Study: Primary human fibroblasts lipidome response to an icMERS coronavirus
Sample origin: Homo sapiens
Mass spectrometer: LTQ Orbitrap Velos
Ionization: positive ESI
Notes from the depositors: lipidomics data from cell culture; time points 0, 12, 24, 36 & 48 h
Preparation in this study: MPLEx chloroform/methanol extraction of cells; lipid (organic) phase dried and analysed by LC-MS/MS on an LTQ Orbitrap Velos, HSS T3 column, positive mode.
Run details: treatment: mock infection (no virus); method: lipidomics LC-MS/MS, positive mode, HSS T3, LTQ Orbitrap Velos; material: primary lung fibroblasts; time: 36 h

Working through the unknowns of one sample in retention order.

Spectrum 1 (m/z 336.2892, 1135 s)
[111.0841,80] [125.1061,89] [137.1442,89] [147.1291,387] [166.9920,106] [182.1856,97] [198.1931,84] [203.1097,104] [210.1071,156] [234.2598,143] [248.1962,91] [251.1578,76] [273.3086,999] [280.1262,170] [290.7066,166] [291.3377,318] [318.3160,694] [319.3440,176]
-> Ion formula probably C21H38NO2+. Some main peaks are unassigned, so the spectrum may be mixed.

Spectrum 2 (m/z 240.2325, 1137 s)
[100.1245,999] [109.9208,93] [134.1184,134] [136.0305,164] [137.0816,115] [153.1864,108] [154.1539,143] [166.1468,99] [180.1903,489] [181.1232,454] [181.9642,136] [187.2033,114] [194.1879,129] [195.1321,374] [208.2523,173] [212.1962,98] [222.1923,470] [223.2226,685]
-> Ion formula probably C15H30NO+. Some main peaks are unassigned, so the spectrum may be mixed.

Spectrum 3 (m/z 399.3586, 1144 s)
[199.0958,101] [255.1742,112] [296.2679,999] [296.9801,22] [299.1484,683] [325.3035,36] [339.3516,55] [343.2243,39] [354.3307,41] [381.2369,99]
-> Composition C23H47N2O3+; not identified further. A better scan would help confirm this. Some main peaks are unassigned, so the spectrum may be mixed.
